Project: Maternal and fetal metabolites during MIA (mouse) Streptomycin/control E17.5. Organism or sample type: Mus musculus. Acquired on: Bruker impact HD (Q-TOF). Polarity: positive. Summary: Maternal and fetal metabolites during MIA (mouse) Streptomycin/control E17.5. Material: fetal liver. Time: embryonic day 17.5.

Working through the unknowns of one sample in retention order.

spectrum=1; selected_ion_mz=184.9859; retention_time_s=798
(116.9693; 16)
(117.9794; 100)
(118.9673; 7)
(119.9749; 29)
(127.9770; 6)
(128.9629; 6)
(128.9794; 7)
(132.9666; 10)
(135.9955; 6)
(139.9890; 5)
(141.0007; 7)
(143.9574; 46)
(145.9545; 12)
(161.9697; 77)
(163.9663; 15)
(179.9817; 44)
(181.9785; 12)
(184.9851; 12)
Likely inorganic or metal-containing ion.

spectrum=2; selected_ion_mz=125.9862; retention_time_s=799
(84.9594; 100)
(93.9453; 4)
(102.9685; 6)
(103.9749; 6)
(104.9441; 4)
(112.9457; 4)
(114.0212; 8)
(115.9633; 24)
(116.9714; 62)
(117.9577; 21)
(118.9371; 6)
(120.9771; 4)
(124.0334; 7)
Likely inorganic or metal-containing ion.

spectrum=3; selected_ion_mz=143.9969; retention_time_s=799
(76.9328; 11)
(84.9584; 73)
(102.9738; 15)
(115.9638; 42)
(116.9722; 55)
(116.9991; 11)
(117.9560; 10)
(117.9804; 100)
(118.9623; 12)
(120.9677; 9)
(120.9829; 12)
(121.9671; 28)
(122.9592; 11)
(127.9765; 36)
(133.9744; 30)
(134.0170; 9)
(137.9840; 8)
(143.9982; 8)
Likely inorganic or metal-containing ion.

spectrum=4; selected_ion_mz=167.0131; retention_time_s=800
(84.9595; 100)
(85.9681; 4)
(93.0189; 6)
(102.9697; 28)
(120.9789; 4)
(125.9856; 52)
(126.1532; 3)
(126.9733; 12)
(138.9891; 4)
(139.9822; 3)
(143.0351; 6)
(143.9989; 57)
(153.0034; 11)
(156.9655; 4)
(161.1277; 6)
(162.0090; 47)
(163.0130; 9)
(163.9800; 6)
Likely inorganic or metal-containing ion.

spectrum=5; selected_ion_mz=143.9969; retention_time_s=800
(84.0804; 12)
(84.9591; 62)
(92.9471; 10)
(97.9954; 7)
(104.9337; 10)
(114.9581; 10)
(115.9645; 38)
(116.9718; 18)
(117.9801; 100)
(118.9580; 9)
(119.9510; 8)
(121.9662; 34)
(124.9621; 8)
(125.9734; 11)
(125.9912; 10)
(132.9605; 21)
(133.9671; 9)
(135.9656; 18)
Likely inorganic or metal-containing ion.

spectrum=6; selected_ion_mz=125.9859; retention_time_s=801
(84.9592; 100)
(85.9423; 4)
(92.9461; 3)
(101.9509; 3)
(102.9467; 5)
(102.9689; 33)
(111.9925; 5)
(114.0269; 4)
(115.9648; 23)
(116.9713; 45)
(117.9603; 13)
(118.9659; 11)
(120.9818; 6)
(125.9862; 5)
Likely inorganic or metal-containing ion.

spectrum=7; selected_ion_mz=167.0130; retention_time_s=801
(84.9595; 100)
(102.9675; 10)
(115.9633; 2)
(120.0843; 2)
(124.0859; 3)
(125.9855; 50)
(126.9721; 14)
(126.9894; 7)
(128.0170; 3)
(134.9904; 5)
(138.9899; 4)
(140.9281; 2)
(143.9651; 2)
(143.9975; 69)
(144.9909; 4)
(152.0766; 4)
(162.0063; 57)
Likely inorganic or metal-containing ion.

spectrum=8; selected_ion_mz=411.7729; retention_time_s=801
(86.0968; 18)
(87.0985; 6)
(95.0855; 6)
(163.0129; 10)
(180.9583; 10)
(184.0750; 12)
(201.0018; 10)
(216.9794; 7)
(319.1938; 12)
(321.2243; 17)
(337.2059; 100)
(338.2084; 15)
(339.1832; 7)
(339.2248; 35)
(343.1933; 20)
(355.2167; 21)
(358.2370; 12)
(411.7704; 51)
Low-mass fragments fit 95.0855 C7H11+, 86.0968 C5H12N+.

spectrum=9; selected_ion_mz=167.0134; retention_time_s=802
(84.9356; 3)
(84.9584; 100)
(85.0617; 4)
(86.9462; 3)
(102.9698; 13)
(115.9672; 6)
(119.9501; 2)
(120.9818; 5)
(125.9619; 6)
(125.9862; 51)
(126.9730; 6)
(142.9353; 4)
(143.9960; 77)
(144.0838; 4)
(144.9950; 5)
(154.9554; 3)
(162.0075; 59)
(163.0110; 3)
Likely inorganic or metal-containing ion.

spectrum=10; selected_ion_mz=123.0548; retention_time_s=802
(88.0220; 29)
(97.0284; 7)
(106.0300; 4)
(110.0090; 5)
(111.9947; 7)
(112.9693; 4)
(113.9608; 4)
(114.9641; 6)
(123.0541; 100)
Best ion formula, uncertain: C6H7N2O+. A better scan would help confirm this.

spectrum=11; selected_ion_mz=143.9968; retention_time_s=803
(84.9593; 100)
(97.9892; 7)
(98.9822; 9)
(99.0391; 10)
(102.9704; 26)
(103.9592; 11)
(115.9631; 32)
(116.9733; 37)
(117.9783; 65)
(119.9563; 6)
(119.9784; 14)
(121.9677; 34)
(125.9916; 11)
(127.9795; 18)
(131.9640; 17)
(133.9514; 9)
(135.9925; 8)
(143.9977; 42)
Likely inorganic or metal-containing ion.

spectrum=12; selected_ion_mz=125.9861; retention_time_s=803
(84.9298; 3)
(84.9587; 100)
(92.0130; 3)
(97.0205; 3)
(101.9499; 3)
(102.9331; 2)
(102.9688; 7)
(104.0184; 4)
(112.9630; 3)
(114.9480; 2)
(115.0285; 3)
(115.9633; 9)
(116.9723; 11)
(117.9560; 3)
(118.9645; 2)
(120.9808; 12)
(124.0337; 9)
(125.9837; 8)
Reads as calcium adduct ion (CaC3H4NO2+).

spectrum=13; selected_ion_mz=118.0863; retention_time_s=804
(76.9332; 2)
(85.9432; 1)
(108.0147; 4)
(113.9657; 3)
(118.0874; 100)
The ion is C5H12NO2+.

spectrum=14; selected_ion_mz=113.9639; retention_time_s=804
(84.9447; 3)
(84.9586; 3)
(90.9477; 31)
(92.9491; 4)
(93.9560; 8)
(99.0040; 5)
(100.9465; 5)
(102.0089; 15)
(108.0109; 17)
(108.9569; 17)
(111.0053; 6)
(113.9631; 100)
Likely inorganic or metal-containing ion.

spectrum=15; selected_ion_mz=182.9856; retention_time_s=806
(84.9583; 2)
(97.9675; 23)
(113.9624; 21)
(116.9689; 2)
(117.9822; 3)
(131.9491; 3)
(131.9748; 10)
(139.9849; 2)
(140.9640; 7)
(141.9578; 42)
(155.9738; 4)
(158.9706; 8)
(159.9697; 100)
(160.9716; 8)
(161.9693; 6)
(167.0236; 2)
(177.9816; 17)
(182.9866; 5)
Likely inorganic or metal-containing ion.

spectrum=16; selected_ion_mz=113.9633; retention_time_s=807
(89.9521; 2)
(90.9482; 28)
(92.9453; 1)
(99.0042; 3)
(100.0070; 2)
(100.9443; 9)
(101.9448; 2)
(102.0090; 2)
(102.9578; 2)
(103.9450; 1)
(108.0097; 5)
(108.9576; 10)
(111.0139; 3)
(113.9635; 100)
Likely inorganic or metal-containing ion.

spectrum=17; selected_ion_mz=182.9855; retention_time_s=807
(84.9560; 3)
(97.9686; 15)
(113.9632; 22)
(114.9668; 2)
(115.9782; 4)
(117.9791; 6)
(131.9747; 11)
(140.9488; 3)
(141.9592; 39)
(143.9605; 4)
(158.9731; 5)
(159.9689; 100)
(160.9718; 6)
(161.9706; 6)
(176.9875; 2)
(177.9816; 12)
Likely inorganic or metal-containing ion.

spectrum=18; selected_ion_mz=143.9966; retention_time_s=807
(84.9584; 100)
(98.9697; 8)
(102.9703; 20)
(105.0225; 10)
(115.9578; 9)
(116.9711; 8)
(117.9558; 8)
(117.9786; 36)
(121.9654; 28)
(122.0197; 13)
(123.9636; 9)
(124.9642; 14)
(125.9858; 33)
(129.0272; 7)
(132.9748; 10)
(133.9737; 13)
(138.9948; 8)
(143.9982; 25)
Likely inorganic or metal-containing ion. A better scan would help confirm this.

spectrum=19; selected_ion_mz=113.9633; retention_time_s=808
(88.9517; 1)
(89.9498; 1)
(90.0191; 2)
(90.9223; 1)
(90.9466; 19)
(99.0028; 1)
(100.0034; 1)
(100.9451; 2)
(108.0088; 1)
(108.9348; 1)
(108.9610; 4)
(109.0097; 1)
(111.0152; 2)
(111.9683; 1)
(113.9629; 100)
Likely inorganic or metal-containing ion.

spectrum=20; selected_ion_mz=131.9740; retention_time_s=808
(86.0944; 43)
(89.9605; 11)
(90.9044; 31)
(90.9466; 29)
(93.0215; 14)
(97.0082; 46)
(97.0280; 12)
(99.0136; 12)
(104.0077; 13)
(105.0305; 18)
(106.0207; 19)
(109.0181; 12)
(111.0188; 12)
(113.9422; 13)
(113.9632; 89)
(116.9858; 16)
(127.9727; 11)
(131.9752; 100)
Likely inorganic or metal-containing ion. A better scan would help confirm this.

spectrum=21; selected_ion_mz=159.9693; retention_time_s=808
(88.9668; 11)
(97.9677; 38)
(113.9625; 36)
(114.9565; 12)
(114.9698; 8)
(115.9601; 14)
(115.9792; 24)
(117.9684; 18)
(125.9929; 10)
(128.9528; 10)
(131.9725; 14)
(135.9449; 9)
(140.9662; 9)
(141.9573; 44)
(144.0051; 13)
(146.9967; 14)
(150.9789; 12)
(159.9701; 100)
Likely inorganic or metal-containing ion. A better scan would help confirm this.

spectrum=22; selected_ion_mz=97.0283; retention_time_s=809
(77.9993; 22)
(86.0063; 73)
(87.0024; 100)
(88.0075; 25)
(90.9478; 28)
Best ion formula, uncertain: C5H5O2+. A better scan would help confirm this. Some main peaks are unassigned, so the spectrum may be mixed.

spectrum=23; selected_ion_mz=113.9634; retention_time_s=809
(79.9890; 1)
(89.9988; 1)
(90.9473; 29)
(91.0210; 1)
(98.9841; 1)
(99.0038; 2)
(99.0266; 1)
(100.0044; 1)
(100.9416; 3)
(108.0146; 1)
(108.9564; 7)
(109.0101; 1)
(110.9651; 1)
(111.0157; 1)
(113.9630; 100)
Likely inorganic or metal-containing ion.

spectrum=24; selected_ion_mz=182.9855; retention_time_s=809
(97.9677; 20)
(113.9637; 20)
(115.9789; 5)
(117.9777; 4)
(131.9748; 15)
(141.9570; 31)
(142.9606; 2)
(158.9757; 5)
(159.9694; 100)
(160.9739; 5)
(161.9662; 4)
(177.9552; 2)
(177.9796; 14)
Likely inorganic or metal-containing ion.

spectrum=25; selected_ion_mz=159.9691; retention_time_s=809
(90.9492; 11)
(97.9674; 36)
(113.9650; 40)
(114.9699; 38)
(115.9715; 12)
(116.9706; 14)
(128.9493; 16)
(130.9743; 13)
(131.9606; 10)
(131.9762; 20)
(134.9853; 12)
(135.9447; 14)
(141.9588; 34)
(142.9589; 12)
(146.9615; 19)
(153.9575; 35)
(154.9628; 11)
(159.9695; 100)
Likely inorganic or metal-containing ion. A better scan would help confirm this.
